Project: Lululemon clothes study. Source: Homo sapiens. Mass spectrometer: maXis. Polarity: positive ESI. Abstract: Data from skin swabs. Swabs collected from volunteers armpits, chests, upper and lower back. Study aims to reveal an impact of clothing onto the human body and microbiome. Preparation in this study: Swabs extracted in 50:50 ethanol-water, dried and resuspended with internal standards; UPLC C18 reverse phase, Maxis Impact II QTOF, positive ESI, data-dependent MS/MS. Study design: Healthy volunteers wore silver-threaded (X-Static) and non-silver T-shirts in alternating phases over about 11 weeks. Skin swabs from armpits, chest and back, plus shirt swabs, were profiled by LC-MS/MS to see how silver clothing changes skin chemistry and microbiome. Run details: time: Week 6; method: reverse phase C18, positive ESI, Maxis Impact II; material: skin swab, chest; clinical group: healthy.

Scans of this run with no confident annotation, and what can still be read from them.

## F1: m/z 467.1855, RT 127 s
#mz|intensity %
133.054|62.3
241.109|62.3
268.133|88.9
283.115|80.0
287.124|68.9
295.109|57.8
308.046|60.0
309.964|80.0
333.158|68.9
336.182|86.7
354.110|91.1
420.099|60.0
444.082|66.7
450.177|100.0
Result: Precursor loses C6H12O6 to 287.124.

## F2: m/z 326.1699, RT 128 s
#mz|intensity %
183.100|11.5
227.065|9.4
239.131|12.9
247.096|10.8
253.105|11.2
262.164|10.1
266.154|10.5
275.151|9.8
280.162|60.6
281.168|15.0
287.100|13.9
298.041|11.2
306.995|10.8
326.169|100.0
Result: Ion formula probably C15H24N3O5+. A better scan would help confirm this.

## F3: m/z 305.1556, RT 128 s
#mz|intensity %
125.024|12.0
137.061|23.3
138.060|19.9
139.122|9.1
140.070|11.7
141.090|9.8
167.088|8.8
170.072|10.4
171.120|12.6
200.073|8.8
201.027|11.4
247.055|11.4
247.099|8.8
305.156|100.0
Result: Ion formula probably C12H26NaO7+. Another ion of the same compound would help confirm this.

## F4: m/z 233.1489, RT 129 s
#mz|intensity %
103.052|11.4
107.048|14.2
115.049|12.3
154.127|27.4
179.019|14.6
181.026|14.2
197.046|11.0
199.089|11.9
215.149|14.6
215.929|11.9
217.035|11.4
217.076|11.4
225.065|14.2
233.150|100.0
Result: Ion formula probably C10H21N2O4+. Another ion of the same compound would help confirm this.

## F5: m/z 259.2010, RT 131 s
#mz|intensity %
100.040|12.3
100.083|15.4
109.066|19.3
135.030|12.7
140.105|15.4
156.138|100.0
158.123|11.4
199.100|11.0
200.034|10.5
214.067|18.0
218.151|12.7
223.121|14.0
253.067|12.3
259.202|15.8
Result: C13H27N2O3+; most likely C13H26N2O3 as [M+H]+. No structure assigned. A better scan would help confirm this. (p = 0.75).
Peaks: 259.202: C13H27N2O3+ precursor | 156.138: C9H18NO+ | 140.105: C8H14NO+ | 109.066: C7H9O+ | 100.040: C4H6NO2+

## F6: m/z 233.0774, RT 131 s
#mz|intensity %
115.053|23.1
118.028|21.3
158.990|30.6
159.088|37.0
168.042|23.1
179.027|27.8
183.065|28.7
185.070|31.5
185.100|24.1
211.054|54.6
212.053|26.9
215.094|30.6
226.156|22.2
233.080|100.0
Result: Ion formula probably C11H14NaO4+. Another ion of the same compound would help confirm this. Some main peaks are unassigned, so the spectrum may be mixed.

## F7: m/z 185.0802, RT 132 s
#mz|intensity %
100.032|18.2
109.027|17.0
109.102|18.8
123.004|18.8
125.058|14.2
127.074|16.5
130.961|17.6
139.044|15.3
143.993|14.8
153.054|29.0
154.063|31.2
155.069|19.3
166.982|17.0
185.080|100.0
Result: C9H13O4+; most likely C9H12O4 as [M+H]+. No structure assigned.

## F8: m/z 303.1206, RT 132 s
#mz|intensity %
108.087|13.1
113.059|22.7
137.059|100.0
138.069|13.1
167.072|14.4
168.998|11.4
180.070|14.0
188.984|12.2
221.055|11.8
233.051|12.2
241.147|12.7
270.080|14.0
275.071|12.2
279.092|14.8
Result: Ion formula probably C17H19O5+. A better scan would help confirm this.

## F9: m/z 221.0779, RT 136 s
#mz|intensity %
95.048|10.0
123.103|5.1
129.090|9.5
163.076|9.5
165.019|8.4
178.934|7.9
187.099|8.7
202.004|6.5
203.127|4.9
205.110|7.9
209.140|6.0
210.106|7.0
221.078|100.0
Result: Ion formula probably C10H14NaO4+.

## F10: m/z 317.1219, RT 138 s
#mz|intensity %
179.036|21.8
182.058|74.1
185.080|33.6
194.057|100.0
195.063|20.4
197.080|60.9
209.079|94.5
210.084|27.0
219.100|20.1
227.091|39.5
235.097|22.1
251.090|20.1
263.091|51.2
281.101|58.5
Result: Ion formula probably C14H21O8+. (p = 0.87).
Peaks: 281.101: C14H17O6+ (2 H2O lost) | 263.091: C14H15O5+ (3 H2O lost) | 251.090: C13H15O5+ (CH6O3 lost) | 235.097: C13H15O4+ (CH6O4 lost) | 227.091: C11H15O5+ (C3H6O3 lost) | 219.100: C13H15O3+ (CH6O5 lost) | 209.079: C11H13O4+ | 197.080: C10H13O4+ | 185.080: C9H13O4+

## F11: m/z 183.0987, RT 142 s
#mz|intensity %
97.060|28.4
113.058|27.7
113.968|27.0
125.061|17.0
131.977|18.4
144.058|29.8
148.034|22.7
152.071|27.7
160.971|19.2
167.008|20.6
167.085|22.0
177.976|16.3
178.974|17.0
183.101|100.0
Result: Ion formula probably C6H11N6O+. The call may need more than this one scan. Some main peaks are unassigned, so the spectrum may be mixed.

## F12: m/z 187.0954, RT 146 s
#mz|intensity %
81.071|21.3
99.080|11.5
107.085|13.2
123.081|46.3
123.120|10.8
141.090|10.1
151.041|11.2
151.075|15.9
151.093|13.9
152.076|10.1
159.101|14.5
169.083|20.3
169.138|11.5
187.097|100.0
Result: C9H15O4+; most likely C9H14O4 as [M+H]+. No structure assigned.

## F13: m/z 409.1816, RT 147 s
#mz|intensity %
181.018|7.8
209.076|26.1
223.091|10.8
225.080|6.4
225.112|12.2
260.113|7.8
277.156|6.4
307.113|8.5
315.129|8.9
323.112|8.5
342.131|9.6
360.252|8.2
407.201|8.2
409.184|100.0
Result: Ion formula probably C19H30NaO8+. Another ion of the same compound would help confirm this.

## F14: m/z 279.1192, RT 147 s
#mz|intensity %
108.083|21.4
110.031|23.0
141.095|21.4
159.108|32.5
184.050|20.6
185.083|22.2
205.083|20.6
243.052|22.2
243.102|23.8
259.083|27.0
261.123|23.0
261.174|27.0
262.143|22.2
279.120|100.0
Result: Ion formula probably C13H20NaO5+. Another ion of the same compound would help confirm this. Some main peaks are unassigned, so the spectrum may be mixed.

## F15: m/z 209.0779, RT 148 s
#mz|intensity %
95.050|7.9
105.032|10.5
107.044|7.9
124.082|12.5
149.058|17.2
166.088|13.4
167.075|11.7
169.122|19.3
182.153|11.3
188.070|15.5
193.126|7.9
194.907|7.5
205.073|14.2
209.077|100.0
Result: Ion formula probably C9H14NaO4+. A better scan would help confirm this.

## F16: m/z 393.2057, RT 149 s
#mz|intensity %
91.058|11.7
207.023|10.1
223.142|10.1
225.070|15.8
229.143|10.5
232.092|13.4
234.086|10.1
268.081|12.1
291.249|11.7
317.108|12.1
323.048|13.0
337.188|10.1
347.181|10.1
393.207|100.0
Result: Ion formula C16H34NaO9+; adduct and structure open. Another ion of the same compound would help confirm this.

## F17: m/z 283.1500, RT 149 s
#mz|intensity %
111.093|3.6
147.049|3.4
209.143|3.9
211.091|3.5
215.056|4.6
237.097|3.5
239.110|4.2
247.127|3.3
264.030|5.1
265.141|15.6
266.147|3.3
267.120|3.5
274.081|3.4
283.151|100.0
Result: Precursor loses H2O to 265.141, 2 H2O to 247.127. Fragments with one fitting formula: 111.093 C6H11N2+.

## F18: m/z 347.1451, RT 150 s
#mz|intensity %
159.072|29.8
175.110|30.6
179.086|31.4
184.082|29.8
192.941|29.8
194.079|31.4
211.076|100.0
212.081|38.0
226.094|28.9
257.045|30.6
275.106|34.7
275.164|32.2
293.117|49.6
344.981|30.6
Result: Ion formula probably C19H23O6+. A better scan would help confirm this. Some main peaks are unassigned, so the spectrum may be mixed.

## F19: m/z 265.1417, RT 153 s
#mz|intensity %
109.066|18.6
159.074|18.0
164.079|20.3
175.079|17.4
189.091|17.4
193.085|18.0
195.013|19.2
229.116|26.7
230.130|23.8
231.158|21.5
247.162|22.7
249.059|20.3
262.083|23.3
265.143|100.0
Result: Ion formula probably C15H21O4+. A better scan would help confirm this. Some main peaks are unassigned, so the spectrum may be mixed.

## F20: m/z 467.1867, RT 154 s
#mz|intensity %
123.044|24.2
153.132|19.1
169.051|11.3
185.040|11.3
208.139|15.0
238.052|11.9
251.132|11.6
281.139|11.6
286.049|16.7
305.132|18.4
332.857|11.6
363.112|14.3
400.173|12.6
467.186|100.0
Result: Ion formula probably C21H32NaO10+. Another ion of the same compound would help confirm this.

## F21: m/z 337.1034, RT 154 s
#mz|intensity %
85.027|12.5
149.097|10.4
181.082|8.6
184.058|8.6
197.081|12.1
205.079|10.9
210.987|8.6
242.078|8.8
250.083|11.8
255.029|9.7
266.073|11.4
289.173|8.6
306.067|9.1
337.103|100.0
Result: Ion formula probably C18H18NaO5+. Another ion of the same compound would help confirm this.

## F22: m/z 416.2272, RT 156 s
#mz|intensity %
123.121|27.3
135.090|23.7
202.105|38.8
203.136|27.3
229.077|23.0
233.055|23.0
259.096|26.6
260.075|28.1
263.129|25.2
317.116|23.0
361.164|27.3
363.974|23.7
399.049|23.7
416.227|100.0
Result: Ion formula C20H34NO8+; adduct and structure open. A better scan would help confirm this.

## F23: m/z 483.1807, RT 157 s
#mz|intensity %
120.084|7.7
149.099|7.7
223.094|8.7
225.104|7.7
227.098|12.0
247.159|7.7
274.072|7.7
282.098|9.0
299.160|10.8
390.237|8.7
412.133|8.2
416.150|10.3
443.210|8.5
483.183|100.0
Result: Ion formula probably C21H32NaO11+. Another ion of the same compound would help confirm this.

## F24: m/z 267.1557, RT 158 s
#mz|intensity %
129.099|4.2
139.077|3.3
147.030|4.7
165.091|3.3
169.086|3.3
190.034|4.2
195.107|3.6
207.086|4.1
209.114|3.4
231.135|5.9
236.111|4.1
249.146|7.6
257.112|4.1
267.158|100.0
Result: Ion formula probably C15H23O4+. A better scan would help confirm this.

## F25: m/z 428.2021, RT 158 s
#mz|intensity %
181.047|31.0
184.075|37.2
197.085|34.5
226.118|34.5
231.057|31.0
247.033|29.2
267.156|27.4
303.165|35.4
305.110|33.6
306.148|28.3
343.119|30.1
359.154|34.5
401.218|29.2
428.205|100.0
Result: Tentatively the lipid LPC 9:1;O2 (C17H34NO9P, [M+H]+). A better scan would help confirm this. (p = 0.68).
Peaks: 428.205: C17H35NO9P+ precursor | 306.148: C13H25NO5P+ | 267.156: C15H23O4+

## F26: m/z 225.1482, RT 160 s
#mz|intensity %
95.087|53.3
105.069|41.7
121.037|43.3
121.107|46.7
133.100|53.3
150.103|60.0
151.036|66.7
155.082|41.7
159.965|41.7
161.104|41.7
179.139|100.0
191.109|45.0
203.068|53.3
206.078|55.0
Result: Fragments with one fitting formula: 95.087 C7H11+.

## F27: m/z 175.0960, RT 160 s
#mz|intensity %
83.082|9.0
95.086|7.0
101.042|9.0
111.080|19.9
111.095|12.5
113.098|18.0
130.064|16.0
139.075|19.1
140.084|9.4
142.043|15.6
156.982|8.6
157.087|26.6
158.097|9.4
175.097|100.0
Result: C8H15O4+; most likely C8H14O4 as [M+H]+. No structure assigned. (p = 0.72).
Peaks: 175.097: C8H15O4+ precursor | 157.087: C8H13O3+ (H2O lost) | 139.075: C8H11O2+ (2 H2O lost) | 111.080: C7H11O+ (CH2O2 + H2O lost) | 95.086: C7H11+ (CH4O4 lost)

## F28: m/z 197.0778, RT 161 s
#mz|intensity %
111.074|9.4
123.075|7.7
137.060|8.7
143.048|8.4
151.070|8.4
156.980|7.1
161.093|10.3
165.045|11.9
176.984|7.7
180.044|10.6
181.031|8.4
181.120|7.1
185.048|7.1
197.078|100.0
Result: Ion formula probably C8H14NaO4+. A better scan would help confirm this.

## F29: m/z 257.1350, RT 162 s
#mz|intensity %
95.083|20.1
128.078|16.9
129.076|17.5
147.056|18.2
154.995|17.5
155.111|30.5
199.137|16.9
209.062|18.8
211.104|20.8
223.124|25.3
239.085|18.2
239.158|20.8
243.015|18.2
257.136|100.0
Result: Ion formula probably C11H22NaO5+. Another ion of the same compound would help confirm this. Some main peaks are unassigned, so the spectrum may be mixed.
